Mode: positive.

{"title": "S1", "precursor_mz": 298.3094, "mzs": [298.310, 282.881, 279.226, 257.263, 257.013, 256.262, 165.093, 153.198, 142.120, 141.125, 140.141, 139.115, 102.090, 97.098, 84.081], "intensities": [100, 2, 2, 6, 1, 68, 2, 1, 2, 2, 2, 2, 2, 3, 4], "label": ["precursor", "", "", "", "", "C16H34NO+", "", "", "", "", "", "", "", "", "C5H10N+"]}
Interpretation: Likely formula C19H39NO ([M+H]+, ion C19H40NO+). This scan alone may not settle the call. Retention time: 7.9 min.
Candidates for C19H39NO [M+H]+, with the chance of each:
- 25% Hexadecanoic acid propylamide, CCCCCCCCCCCCCCCC(=O)NCCC
- 3% Palmitoylisopropylamide, CCCCCCCCCCCCCCCC(=O)NC(C)C
- 72% none of these

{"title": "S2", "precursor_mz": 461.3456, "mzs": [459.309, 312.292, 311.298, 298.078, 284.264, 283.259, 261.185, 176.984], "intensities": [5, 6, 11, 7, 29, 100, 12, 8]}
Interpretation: Best ion formula, uncertain: C25H49O7+. This scan alone may not settle the call. Some main peaks are unassigned, so the spectrum may be mixed. Retention time: 8.0 min.

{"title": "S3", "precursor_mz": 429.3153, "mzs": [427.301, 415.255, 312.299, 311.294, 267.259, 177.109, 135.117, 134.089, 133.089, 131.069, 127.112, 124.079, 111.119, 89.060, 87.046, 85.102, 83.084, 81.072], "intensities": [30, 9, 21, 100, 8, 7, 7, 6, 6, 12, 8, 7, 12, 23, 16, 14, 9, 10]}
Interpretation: By mass alone: 135.117 C10H15+, 127.112 C8H15O+, 89.060 C4H9O2+. Possible markers: 89.060 (polyethylene glycol unit). Retention time: 7.9 min.

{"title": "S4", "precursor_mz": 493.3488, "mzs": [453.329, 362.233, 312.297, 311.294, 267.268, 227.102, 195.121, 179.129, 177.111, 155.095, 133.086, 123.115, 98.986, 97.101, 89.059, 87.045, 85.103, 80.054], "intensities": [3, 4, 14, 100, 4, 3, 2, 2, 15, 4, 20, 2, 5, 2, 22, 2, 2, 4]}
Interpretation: By mass alone: 133.086 C6H13O3+, 89.059 C4H9O2+. Possible markers: 133.086 (polyethylene glycol unit), 89.059 (polyethylene glycol unit). Retention time: 7.9 min.

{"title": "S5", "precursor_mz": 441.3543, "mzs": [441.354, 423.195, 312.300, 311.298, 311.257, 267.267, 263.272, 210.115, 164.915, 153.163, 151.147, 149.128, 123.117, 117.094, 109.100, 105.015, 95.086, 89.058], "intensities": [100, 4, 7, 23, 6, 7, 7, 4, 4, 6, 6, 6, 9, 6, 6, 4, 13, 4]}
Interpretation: Best ion formula, uncertain: C26H49O5+. This scan alone may not settle the call. Retention time: 8.0 min.

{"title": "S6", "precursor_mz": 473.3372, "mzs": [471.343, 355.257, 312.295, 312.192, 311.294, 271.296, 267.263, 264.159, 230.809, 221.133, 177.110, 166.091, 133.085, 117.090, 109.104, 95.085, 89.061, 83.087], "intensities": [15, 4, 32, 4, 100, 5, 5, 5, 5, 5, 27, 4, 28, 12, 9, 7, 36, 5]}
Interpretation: Best ion formula, uncertain: C31H46NaO2+. This scan alone may not settle the call. Retention time: 7.9 min.

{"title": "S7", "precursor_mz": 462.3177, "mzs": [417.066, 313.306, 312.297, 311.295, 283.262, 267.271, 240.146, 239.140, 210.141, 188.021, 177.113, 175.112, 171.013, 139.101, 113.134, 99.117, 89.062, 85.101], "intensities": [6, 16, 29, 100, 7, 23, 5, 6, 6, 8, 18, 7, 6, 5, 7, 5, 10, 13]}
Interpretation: By mass alone: 99.117 C7H15+, 85.101 C6H13+. Retention time: 7.9 min.

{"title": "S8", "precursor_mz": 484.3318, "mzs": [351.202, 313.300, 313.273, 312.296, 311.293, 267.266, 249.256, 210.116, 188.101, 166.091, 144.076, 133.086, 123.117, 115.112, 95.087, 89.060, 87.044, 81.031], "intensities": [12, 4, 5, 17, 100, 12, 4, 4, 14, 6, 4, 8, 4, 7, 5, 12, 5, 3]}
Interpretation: By mass alone: 133.086 C6H13O3+, 89.060 C4H9O2+. Retention time: 7.9 min.

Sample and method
Sample origin: Homo sapiens
Acquired on: maXis impact HD
Extract: 90% ethanol-water
Method: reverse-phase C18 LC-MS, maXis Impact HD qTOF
Material: stool (fecal swab)
Dataset: American Gut Phase 1 - Metabolomics
MassIVE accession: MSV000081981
